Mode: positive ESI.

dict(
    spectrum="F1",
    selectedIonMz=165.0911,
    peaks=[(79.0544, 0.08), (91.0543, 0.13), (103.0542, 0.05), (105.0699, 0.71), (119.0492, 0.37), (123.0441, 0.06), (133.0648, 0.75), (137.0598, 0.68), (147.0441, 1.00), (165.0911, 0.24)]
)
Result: Likely formula C10H12O2 ([M+H]+, ion C10H13O2+). Observed at 7.9 min.
Peak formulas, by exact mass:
m/z 165.0911 C10H13O2+ (precursor)
m/z 137.0598 C8H9O2+
m/z 133.0648 C9H9O+
m/z 123.0441 C7H7O2+
m/z 119.0492 C8H7O+
m/z 105.0699 C8H9+
m/z 103.0542 C8H7+
m/z 91.0543 C7H7+
m/z 79.0544 C6H7+
Chance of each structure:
Isoeugenol, CC=Cc1ccc(O)c(OC)c1 as [M+H]+ 0.14
2-methoxy-5-[(E)-prop-1-enyl]phenol, CC=Cc1ccc(OC)c(O)c1 as [M+H]+ 0.04
4-(1-hydroxypropyl)-2-methoxyphenol, CCC(O)c1ccc(O)c(OC)c1 as [M+H-H2O]+ 0.03
not listed 0.79

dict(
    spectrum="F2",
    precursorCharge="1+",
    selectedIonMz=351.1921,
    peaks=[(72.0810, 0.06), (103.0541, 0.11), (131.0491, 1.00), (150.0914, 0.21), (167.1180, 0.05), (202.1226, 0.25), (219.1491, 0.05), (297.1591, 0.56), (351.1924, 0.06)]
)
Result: Ranked ion formulas (unconfirmed): C18H27N2O5+ (96% of fragment height). The first would be C18H26N2O5 as [M+H]+. Assuming C18H27N2O5+: assigned ions: 297.1591 C18H21N2O2+, 219.1491 C13H19N2O+, 202.1226 C13H16NO+, 167.1180 C9H15N2O+, 150.0914 C9H12NO+, 131.0491 C9H7O+, 103.0541 C8H7+, 72.0810 C4H10N+. Observed at 8.0 min.

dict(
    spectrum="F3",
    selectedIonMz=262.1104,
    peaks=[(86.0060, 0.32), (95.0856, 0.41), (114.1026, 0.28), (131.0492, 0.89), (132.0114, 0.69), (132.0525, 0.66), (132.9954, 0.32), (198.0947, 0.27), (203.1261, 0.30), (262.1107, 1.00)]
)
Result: Tentative composition C11H20NO4S+. Observed at 8.2 min.
Peak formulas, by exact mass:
m/z 262.1107 C11H20NO4S+ (precursor)
m/z 198.0947 C10H16NOS+
m/z 132.9954 C4H5O3S+
m/z 132.0114 C4H6NO2S+
m/z 131.0492 C9H7O+
m/z 95.0856 C7H11+
m/z 86.0060 C3H4NS+

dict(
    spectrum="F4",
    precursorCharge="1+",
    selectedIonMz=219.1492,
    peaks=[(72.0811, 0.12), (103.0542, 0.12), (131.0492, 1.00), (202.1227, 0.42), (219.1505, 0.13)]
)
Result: [M+H]+ of C13H18N2O; best candidate, uncertain: Cinnamoyl putrescin, NCCCCNC(=O)C=Cc1ccccc1. Class: Cinnamic acids and derivatives. Observed at 8.3 min.
Peak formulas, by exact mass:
m/z 219.1505 C13H19N2O+ (precursor)
m/z 202.1227 C13H16NO+
m/z 131.0492 C9H7O+
m/z 103.0542 C8H7+
m/z 72.0811 C4H10N+
Chance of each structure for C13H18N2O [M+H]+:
Cinnamoyl putrescin, NCCCCNC(=O)C=Cc1ccccc1 0.67
not listed 0.33

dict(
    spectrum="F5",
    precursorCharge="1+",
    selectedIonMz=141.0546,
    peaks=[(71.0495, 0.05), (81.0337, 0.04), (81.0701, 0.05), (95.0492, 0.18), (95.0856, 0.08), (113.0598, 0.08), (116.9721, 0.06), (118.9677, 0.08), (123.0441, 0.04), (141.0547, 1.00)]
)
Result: Likely formula C7H8O3 ([M+H]+, ion C7H9O3+). Observed at 8.7 min.
Peak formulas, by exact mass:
m/z 141.0547 C7H9O3+ (precursor)
m/z 123.0441 C7H7O2+
m/z 113.0598 C6H9O2+
m/z 95.0492 C6H7O+
m/z 81.0337 C5H5O+
m/z 71.0495 C4H7O+

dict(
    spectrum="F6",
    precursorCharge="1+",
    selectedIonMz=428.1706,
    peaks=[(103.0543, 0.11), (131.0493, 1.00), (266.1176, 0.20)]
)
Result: Likely formula C23H25NO7 ([M+H]+, ion C23H26NO7+). Observed at 8.8 min.
Peak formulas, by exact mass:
m/z 266.1176 C17H16NO2+
m/z 131.0493 C9H7O+
m/z 103.0543 C8H7+
Chance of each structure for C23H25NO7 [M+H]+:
O=C(C=Cc1ccccc1)NC=Cc1ccc(OC2OC(CO)C(O)C(O)C2O)cc1 (in silico) 0.14
not listed 0.86

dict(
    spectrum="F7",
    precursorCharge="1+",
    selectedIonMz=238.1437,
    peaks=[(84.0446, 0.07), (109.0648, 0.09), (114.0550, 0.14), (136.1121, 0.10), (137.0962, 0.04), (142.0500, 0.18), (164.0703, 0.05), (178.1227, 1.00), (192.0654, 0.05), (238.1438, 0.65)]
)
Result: Likely formula C13H19NO3 ([M+H]+, ion C13H20NO3+). Observed at 10.8 min.
Peak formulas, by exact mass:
m/z 238.1438 C13H20NO3+ (precursor)
m/z 178.1227 C11H16NO+
m/z 164.0703 C9H10NO2+
m/z 142.0500 C6H8NO3+
m/z 137.0962 C9H13O+
m/z 136.1121 C9H14N+
m/z 114.0550 C5H8NO2+
m/z 109.0648 C7H9O+
m/z 84.0446 C4H6NO+

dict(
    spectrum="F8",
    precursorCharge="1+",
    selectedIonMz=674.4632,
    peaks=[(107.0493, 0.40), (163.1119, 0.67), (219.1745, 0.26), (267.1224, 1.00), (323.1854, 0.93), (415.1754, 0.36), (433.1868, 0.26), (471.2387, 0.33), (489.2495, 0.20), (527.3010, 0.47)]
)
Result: Likely CC(C)(C)c1cc(CCC(=O)OCC(CO)(CO)COC(=O)CCc2cc(C(C)(C)C)c(O)c(C(C)(C)C)c2)cc(C(C)(C)C)c1O (C39H60O8, [M+NH4]+). Class: Benzene and substituted derivatives. Observed at 13.6 min.
Peak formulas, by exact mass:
m/z 489.2495 C27H37O8+
m/z 433.1868 C23H29O8+
m/z 323.1854 C18H27O5+
m/z 267.1224 C14H19O5+
m/z 219.1745 C15H23O+ from *Cc1cc(C(C)(C)C)c(O)c(C(C)(C)C)c1
m/z 163.1119 C11H15O+
m/z 107.0493 C7H7O+ hydroxybenzyl
Chance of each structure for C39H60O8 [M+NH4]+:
CC(C)(C)c1cc(CCC(=O)OCC(CO)(CO)COC(=O)CCc2cc(C(C)(C)C)c(O)c(C(C)(C)C)c2)cc(C(C)(C)C)c1O 0.77
not listed 0.23

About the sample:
Species: Solanum lycopersicum
MS platform: Q Exactive
Preparation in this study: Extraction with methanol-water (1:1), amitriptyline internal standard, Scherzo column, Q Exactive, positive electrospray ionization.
Material: Endocarp
Method: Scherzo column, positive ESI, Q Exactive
Extract: methanol-water (1:1)
Project: Tomato Endophyte Positive Mode
Repository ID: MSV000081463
